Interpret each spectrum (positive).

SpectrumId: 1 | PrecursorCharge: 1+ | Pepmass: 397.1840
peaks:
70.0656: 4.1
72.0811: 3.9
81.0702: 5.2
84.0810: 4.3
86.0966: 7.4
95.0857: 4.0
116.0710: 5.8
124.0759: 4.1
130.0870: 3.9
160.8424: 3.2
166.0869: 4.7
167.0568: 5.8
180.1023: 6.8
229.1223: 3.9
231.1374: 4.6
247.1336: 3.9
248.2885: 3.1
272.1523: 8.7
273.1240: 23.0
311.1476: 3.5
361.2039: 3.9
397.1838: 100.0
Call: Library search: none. No formula scored well. Low-mass fragments fit 167.0568 C6H7N4O2+, 166.0869 C9H12NO2+, 130.0870 C6H12NO2+, 124.0759 C7H10NO+, 116.0710 C5H10NO2+, 95.0857 C7H11+, 86.0966 C5H12N+, 84.0810 C5H10N+, 81.0702 C6H9+, 72.0811 C4H10N+, 70.0656 C4H8N+. RT 191 s.

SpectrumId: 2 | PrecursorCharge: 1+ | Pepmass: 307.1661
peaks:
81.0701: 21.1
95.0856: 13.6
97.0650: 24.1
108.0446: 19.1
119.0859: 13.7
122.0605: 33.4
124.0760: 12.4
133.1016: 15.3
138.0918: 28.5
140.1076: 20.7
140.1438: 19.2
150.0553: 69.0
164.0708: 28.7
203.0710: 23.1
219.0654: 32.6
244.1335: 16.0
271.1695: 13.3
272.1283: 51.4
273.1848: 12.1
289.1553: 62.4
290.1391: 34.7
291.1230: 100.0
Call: Composition C16H23N2O4+; not identified further. A better scan would help confirm this. (p = 0.93). RT 191 s.
Peaks: m/z 290.1391 C16H20NO4+ loss of NH3; m/z 289.1553 C16H21N2O3+ loss of H2O; m/z 272.1283 C16H18NO3+ loss of H2O + NH3; m/z 244.1335 C15H18NO2+ loss of CH5NO2; m/z 219.0654 C12H11O4+ loss of C4H12N2; m/z 203.0710 C12H11O3+; m/z 164.0708 C9H10NO2+; m/z 150.0553 C8H8NO2+; m/z 140.1438 C9H18N+; m/z 140.1076 C8H14NO+; m/z 138.0918 C8H12NO+; m/z 133.1016 C10H13+; m/z 124.0760 C7H10NO+; m/z 122.0605 C7H8NO+; m/z 119.0859 C9H11+; m/z 108.0446 C6H6NO+; m/z 97.0650 C6H9O+; m/z 95.0856 C7H11+; m/z 81.0701 C6H9+

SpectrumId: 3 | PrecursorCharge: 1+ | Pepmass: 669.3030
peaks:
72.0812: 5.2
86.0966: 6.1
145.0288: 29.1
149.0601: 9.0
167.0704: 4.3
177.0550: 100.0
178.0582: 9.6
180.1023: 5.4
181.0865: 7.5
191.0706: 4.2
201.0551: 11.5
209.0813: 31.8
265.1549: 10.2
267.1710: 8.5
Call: Tentative composition C35H45N2O11+. (p = 0.78). RT 192 s.
Peaks: m/z 267.1710 C14H23N2O3+; m/z 265.1549 C14H21N2O3+; m/z 209.0813 C11H13O4+; m/z 201.0551 C12H9O3+; m/z 191.0706 C11H11O3+; m/z 181.0865 C10H13O3+; m/z 180.1023 C10H14NO2+; m/z 177.0550 C10H9O3+; m/z 167.0704 C9H11O3+; m/z 149.0601 C9H9O2+; m/z 145.0288 C9H5O2+; m/z 86.0966 C5H12N+; m/z 72.0812 C4H10N+

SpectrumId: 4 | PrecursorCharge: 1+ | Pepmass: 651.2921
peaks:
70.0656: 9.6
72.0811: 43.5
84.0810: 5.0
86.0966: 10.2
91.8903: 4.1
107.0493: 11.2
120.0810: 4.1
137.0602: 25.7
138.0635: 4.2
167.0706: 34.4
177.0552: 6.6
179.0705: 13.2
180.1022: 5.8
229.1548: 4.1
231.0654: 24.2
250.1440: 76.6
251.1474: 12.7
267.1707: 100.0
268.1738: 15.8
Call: Tentative composition C35H43N2O10+. (p = 0.69). RT 195 s.
Peaks: m/z 267.1707 C14H23N2O3+; m/z 250.1440 C14H20NO3+; m/z 231.0654 C13H11O4+; m/z 229.1548 C11H21N2O3+; m/z 180.1022 C10H14NO2+; m/z 179.0705 C10H11O3+; m/z 177.0552 C10H9O3+; m/z 167.0706 C9H11O3+; m/z 137.0602 C8H9O2+; m/z 120.0810 C8H10N+; m/z 107.0493 C7H7O+; m/z 86.0966 C5H12N+; m/z 84.0810 C5H10N+; m/z 72.0811 C4H10N+; m/z 70.0656 C4H8N+

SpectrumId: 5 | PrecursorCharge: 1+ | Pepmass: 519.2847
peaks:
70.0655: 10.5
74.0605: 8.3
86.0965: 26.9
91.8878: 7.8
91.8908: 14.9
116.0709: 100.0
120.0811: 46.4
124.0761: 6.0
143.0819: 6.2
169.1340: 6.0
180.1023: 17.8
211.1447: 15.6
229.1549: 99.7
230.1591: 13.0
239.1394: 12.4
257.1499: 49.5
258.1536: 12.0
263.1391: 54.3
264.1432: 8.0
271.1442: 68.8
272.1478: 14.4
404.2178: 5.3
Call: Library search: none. No formula scored well. Low-mass fragments fit 169.1340 C9H17N2O+, 143.0819 C6H11N2O2+, 124.0761 C7H10NO+, 120.0811 C8H10N+, 116.0709 C5H10NO2+, 86.0965 C5H12N+, 74.0605 C3H8NO+, 70.0655 C4H8N+. RT 200 s.

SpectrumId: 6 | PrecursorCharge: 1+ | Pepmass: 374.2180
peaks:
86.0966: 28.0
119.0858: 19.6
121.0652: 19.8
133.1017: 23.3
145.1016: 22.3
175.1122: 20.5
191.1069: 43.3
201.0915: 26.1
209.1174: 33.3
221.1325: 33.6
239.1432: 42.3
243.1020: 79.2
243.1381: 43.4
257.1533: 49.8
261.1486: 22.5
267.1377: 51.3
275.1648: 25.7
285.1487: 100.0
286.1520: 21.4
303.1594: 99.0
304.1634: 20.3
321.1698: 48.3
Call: Tentative composition C18H32NO7+. (p = 0.77). RT 203 s.
Peaks: m/z 321.1698 C18H25O5+ loss of 2 H2O + NH3; m/z 303.1594 C18H23O4+ loss of H9NO3; m/z 285.1487 C18H21O3+ loss of H11NO4; m/z 275.1648 C17H23O3+ loss of CH9NO4; m/z 261.1486 C16H21O3+; m/z 257.1533 C17H21O2+; m/z 243.1381 C16H19O2+; m/z 243.1020 C15H15O3+; m/z 239.1432 C17H19O+; m/z 209.1174 C12H17O3+; m/z 201.0915 C13H13O2+; m/z 191.1069 C12H15O2+; m/z 175.1122 C12H15O+; m/z 145.1016 C11H13+; m/z 133.1017 C10H13+; m/z 121.0652 C8H9O+; m/z 119.0858 C9H11+; m/z 86.0966 C5H12N+

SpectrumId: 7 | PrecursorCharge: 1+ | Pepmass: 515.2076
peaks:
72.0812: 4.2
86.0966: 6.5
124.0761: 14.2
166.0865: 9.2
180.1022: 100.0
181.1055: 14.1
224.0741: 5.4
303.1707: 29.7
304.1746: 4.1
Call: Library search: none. No formula scored well. Low-mass fragments fit 124.0761 C7H10NO+, 86.0966 C5H12N+. RT 205 s.

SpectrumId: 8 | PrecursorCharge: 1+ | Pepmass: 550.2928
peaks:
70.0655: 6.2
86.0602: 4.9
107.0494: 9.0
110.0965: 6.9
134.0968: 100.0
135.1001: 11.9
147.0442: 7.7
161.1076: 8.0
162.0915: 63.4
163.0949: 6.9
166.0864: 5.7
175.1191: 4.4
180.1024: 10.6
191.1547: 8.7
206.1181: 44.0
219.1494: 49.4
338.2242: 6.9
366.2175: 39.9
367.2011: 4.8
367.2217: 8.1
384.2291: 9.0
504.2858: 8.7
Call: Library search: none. Candidate ion formulas, none certain: C31H40N3O6+ 0.22. Low-mass fragments fit 161.1076 C10H13N2+, 134.0968 C9H12N+, 110.0965 C7H12N+, 107.0494 C7H7O+, 70.0655 C4H8N+. RT 209 s.

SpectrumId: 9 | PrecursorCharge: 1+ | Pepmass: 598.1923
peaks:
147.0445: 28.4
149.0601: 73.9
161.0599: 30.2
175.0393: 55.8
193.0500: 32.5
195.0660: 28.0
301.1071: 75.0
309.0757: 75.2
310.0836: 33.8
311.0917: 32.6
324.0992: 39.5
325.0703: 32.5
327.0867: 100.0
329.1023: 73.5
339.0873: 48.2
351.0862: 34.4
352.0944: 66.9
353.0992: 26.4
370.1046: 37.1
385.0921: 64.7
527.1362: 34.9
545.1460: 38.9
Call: Tentative composition C30H32NO12+. (p = 0.52). RT 213 s.
Peaks: m/z 545.1460 C30H25O10+ loss of 2 H2O + NH3; m/z 527.1362 C30H23O9+ loss of H9NO3; m/z 385.0921 C20H17O8+; m/z 370.1046 C20H18O7+•; m/z 352.0944 C20H16O6+•; m/z 351.0862 C20H15O6+; m/z 339.0873 C19H15O6+; m/z 329.1023 C18H17O6+; m/z 327.0867 C18H15O6+; m/z 325.0703 C18H13O6+; m/z 324.0992 C19H16O5+•; m/z 311.0917 C18H15O5+; m/z 310.0836 C18H14O5+•; m/z 309.0757 C18H13O5+; m/z 301.1071 C17H17O5+; m/z 195.0660 C10H11O4+; m/z 193.0500 C10H9O4+; m/z 175.0393 C10H7O3+; m/z 161.0599 C10H9O2+; m/z 149.0601 C9H9O2+; m/z 147.0445 C9H7O2+

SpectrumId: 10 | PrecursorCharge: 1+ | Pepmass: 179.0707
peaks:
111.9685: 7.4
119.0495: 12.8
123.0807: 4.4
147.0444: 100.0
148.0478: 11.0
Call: [M+H]+ of C10H10O3; best candidate, uncertain: Methyl 4-hydroxycinnamate, COC(=O)C=Cc1ccc(O)cc1. (p = 0.64). RT 213 s.
Candidates for C10H10O3 [M+H]+, with the chance of each: Methyl 4-hydroxycinnamate, COC(=O)C=Cc1ccc(O)cc1 0.64; methyl (2E)-3-(3-hydroxyphenyl)acrylate, COC(=O)C=Cc1cccc(O)c1 0.04; not listed 0.32
Peaks: m/z 147.0444 C9H7O2+ loss of CH4O; m/z 123.0807 C8H11O+ loss of C2O2; m/z 119.0495 C8H7O+ loss of C2H4O2

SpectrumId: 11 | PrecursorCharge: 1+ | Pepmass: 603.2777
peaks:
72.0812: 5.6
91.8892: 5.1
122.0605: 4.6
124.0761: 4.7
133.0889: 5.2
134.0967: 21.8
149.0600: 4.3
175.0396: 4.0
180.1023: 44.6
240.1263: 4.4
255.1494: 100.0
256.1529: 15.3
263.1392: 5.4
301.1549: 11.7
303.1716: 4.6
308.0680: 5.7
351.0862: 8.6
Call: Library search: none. No formula scored well. Low-mass fragments fit 134.0967 C9H12N+, 72.0812 C4H10N+. RT 217 s.

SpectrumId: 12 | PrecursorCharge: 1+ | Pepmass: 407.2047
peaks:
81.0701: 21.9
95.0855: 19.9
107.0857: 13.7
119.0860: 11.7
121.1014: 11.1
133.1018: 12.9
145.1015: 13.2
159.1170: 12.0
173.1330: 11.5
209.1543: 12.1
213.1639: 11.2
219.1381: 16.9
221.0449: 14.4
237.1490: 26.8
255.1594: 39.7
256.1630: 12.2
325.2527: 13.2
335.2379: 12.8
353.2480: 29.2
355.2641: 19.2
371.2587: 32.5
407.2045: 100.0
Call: Tentative composition C20H32NaO7+. (p = 0.57). RT 222 s.
Peaks: m/z 407.2045 C20H32NaO7+ (precursor); m/z 255.1594 C14H23O4+; m/z 237.1490 C14H21O3+; m/z 221.0449 C11H9O5+; m/z 219.1381 C14H19O2+; m/z 213.1639 C16H21+; m/z 209.1543 C13H21O2+; m/z 173.1330 C13H17+; m/z 159.1170 C12H15+; m/z 145.1015 C11H13+; m/z 133.1018 C10H13+; m/z 121.1014 C9H13+; m/z 119.0860 C9H11+; m/z 107.0857 C8H11+; m/z 95.0855 C7H11+; m/z 81.0701 C6H9+

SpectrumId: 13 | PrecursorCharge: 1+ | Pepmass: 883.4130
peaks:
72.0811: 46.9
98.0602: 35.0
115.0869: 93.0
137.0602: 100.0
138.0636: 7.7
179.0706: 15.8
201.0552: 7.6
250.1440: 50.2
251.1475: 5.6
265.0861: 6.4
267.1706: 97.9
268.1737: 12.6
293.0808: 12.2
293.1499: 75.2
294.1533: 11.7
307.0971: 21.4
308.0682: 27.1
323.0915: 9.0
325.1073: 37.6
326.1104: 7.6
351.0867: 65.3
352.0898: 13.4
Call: Tentative composition C48H59N4O12+. (p = 0.63). RT 224 s.
Peaks: m/z 351.0867 C20H15O6+; m/z 325.1073 C19H17O5+; m/z 323.0915 C19H15O5+; m/z 308.0682 C16H10N3O4+; m/z 307.0971 C19H15O4+; m/z 293.1499 C15H21N2O4+; m/z 293.0808 C18H13O4+; m/z 267.1706 C14H23N2O3+; m/z 265.0861 C17H13O3+; m/z 250.1440 C14H20NO3+; m/z 201.0552 C12H9O3+; m/z 179.0706 C10H11O3+; m/z 137.0602 C8H9O2+; m/z 115.0869 C5H11N2O+; m/z 98.0602 C5H8NO+; m/z 72.0811 C4H10N+

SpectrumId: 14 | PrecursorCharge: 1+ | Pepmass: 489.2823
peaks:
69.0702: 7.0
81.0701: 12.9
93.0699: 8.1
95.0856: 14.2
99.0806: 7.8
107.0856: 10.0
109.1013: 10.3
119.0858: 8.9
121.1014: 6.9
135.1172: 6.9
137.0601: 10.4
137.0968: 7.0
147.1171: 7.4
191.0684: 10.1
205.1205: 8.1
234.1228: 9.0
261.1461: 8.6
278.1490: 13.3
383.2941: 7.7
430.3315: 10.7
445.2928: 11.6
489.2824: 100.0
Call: Tentative composition C26H42NaO7+. (p = 0.57). RT 229 s.
Candidates for C26H42O7 [M+Na]+, with the chance of each: Virescenoside Q, C=CC1(C)CCC2C(=CCC3C(C)(COC4OC(CO)C(O)C(O)C4O)C(O)CCC23C)C1 0.22; not listed 0.78
Peaks: m/z 489.2824 C26H42NaO7+ (precursor); m/z 445.2928 C25H42NaO5+ loss of CO2; m/z 383.2941 C24H40NaO2+; m/z 261.1461 C14H22NaO3+; m/z 205.1205 C11H18NaO2+; m/z 191.0684 C9H12NaO3+; m/z 147.1171 C11H15+; m/z 137.0968 C9H13O+; m/z 137.0601 C8H9O2+; m/z 135.1172 C10H15+; m/z 121.1014 C9H13+; m/z 119.0858 C9H11+; m/z 109.1013 C8H13+; m/z 107.0856 C8H11+; m/z 99.0806 C6H11O+; m/z 95.0856 C7H11+; m/z 93.0699 C7H9+; m/z 81.0701 C6H9+; m/z 69.0702 C5H9+

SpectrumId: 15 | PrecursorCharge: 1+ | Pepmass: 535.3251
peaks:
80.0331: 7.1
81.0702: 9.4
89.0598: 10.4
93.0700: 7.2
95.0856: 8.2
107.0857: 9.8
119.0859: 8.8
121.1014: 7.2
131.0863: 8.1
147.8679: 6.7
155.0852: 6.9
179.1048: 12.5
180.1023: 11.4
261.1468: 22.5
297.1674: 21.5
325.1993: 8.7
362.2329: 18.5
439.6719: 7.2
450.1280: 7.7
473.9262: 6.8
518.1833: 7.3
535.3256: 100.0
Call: Tentative composition C28H48NaO8+. (p = 0.55). RT 230 s.
Peaks: m/z 535.3256 C28H48NaO8+ (precursor); m/z 325.1993 C16H30NaO5+; m/z 297.1674 C14H26NaO5+; m/z 261.1468 C14H22NaO3+; m/z 179.1048 C9H16NaO2+; m/z 155.0852 C12H11+; m/z 131.0863 C10H11+; m/z 121.1014 C9H13+; m/z 119.0859 C9H11+; m/z 107.0857 C8H11+; m/z 95.0856 C7H11+; m/z 93.0700 C7H9+; m/z 81.0702 C6H9+

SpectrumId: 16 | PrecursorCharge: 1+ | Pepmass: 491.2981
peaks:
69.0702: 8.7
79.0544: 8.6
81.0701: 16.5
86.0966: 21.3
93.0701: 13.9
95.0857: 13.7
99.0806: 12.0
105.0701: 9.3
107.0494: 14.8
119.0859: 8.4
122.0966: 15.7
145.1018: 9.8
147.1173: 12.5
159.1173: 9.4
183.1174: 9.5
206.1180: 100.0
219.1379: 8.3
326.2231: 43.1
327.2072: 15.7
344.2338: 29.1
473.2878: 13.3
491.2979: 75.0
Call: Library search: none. No formula scored well. Neutral losses: H2O to 473.2878. Low-mass fragments fit 159.1173 C12H15+, 147.1173 C11H15+, 145.1018 C11H13+, 122.0966 C8H12N+, 119.0859 C9H11+, 107.0494 C7H7O+, 105.0701 C8H9+, 99.0806 C6H11O+, 95.0857 C7H11+, 93.0701 C7H9+, 86.0966 C5H12N+, 81.0701 C6H9+, 79.0544 C6H7+, 69.0702 C5H9+. RT 240 s.

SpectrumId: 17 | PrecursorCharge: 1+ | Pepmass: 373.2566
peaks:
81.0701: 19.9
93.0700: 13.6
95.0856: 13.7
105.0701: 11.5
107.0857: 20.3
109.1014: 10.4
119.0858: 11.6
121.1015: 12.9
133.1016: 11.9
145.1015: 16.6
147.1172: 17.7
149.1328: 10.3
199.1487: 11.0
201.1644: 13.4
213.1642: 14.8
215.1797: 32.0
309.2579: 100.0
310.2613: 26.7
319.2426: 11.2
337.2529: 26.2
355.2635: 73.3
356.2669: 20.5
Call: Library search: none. No formula scored well. Low-mass fragments fit 149.1328 C11H17+, 147.1172 C11H15+, 145.1015 C11H13+, 133.1016 C10H13+, 121.1015 C9H13+, 119.0858 C9H11+, 109.1014 C8H13+, 107.0857 C8H11+, 105.0701 C8H9+, 95.0856 C7H11+, 93.0700 C7H9+, 81.0701 C6H9+. RT 241 s.

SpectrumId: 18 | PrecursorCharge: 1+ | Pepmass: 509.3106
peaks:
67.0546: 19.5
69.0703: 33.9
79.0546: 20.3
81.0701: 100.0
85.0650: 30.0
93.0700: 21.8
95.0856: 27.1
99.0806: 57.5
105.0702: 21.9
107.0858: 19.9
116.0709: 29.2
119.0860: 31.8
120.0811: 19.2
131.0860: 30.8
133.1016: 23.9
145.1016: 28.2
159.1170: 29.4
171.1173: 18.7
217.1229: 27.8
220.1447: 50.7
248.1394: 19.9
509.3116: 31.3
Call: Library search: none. No formula scored well. Low-mass fragments fit 171.1173 C13H15+, 159.1170 C12H15+, 145.1016 C11H13+, 133.1016 C10H13+, 131.0860 C10H11+, 120.0811 C8H10N+, 119.0860 C9H11+, 116.0709 C5H10NO2+, 107.0858 C8H11+, 105.0702 C8H9+, 99.0806 C6H11O+, 95.0856 C7H11+, 93.0700 C7H9+, 85.0650 C5H9O+, 81.0701 C6H9+, 79.0546 C6H7+, 69.0703 C5H9+, 67.0546 C5H7+. RT 244 s.

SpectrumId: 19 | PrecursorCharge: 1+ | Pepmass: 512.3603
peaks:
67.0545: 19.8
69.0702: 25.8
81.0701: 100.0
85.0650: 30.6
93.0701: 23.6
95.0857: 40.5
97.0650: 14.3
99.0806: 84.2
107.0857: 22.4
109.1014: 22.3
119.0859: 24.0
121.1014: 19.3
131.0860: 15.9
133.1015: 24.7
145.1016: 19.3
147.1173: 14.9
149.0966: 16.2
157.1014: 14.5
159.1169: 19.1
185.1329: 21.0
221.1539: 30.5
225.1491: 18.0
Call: Ion C28H50NO7+, likely [M+NH4]+ of C28H46O7; structure open. (p = 0.90). RT 246 s.
Candidates for C28H46O7 [M+NH4]+, with the chance of each: Pladienolide A, CCC(O)C(C)C1OC1CC(C)C=CC=C(C)C1OC(=O)CC(O)CCC(C)(O)C(O)C=CC1C 0.11; CCC(O)C(C)C1OC1CC(C)C=CC=CC1OC(=O)C(C)C(O)CCC(C)(O)C(O)C=CC1C 0.11; CC=CCCC(O)C1CCC(C(O)CCCCCC(=O)CCCCC2CC(CC(C)=O)C(=O)O2)O1 0.05; not listed 0.73
Peaks: m/z 225.1491 C13H21O3+; m/z 221.1539 C14H21O2+; m/z 185.1329 C14H17+; m/z 159.1169 C12H15+; m/z 157.1014 C12H13+; m/z 149.0966 C10H13O+; m/z 147.1173 C11H15+; m/z 145.1016 C11H13+; m/z 133.1015 C10H13+; m/z 131.0860 C10H11+; m/z 121.1014 C9H13+; m/z 119.0859 C9H11+; m/z 109.1014 C8H13+; m/z 107.0857 C8H11+; m/z 99.0806 C6H11O+; m/z 97.0650 C6H9O+; m/z 95.0857 C7H11+; m/z 93.0701 C7H9+; m/z 85.0650 C5H9O+; m/z 81.0701 C6H9+; m/z 69.0702 C5H9+; m/z 67.0545 C5H7+

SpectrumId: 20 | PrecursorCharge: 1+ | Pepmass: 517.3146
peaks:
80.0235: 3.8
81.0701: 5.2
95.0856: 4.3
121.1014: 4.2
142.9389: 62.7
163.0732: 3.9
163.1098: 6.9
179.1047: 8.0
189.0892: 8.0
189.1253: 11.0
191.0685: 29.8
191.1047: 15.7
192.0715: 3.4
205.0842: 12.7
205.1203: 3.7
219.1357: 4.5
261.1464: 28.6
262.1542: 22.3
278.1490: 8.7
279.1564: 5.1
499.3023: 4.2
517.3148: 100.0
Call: Tentative composition C28H46NaO7+. (p = 0.55). RT 248 s.
Peaks: m/z 517.3148 C28H46NaO7+ (precursor); m/z 499.3023 C28H44NaO6+ loss of H2O; m/z 279.1564 C14H24NaO4+; m/z 261.1464 C14H22NaO3+; m/z 219.1357 C12H20NaO2+; m/z 205.1203 C11H18NaO2+; m/z 205.0842 C10H14NaO3+; m/z 191.1047 C10H16NaO2+; m/z 191.0685 C9H12NaO3+; m/z 189.1253 C11H18NaO+; m/z 189.0892 C10H14NaO2+; m/z 179.1047 C9H16NaO2+; m/z 163.1098 C9H16NaO+; m/z 163.0732 C8H12NaO2+; m/z 121.1014 C9H13+; m/z 95.0856 C7H11+; m/z 81.0701 C6H9+

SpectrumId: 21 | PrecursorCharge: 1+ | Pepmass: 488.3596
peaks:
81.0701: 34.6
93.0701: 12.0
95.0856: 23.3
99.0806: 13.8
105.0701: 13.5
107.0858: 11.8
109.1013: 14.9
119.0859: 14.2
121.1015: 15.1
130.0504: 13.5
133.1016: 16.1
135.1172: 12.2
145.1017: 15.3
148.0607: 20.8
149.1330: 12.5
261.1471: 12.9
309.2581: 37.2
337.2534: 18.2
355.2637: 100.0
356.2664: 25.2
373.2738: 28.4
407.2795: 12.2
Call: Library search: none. Candidate ion formulas, none certain: C26H50NO7+ 0.41. Low-mass fragments fit 149.1330 C11H17+, 148.0607 C5H10NO4+, 145.1017 C11H13+, 135.1172 C10H15+, 133.1016 C10H13+, 130.0504 C5H8NO3+, 121.1015 C9H13+, 119.0859 C9H11+, 109.1013 C8H13+, 107.0858 C8H11+, 105.0701 C8H9+, 99.0806 C6H11O+, 95.0856 C7H11+, 93.0701 C7H9+, 81.0701 C6H9+. RT 250 s.

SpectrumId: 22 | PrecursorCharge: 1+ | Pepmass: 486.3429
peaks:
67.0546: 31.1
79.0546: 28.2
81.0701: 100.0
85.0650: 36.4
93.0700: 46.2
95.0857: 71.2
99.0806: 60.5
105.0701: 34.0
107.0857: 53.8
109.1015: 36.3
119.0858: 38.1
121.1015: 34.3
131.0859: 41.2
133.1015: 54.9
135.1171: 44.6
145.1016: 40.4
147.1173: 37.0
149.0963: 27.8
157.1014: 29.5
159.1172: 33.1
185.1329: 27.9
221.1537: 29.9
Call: Tentative composition C26H48NO7+. (p = 0.77). RT 256 s.
Peaks: m/z 221.1537 C14H21O2+; m/z 185.1329 C14H17+; m/z 159.1172 C12H15+; m/z 157.1014 C12H13+; m/z 149.0963 C10H13O+; m/z 147.1173 C11H15+; m/z 145.1016 C11H13+; m/z 135.1171 C10H15+; m/z 133.1015 C10H13+; m/z 131.0859 C10H11+; m/z 121.1015 C9H13+; m/z 119.0858 C9H11+; m/z 109.1015 C8H13+; m/z 107.0857 C8H11+; m/z 105.0701 C8H9+; m/z 99.0806 C6H11O+; m/z 95.0857 C7H11+; m/z 93.0700 C7H9+; m/z 85.0650 C5H9O+; m/z 81.0701 C6H9+; m/z 79.0546 C6H7+; m/z 67.0546 C5H7+

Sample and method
Sample origin: Homo sapiens
Instrument: Q Exactive
Preparation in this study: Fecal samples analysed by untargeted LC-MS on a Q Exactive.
Clinical group: inflammatory bowel disease
Material: feces
Dataset: IBD Stool Samples Metabolomics
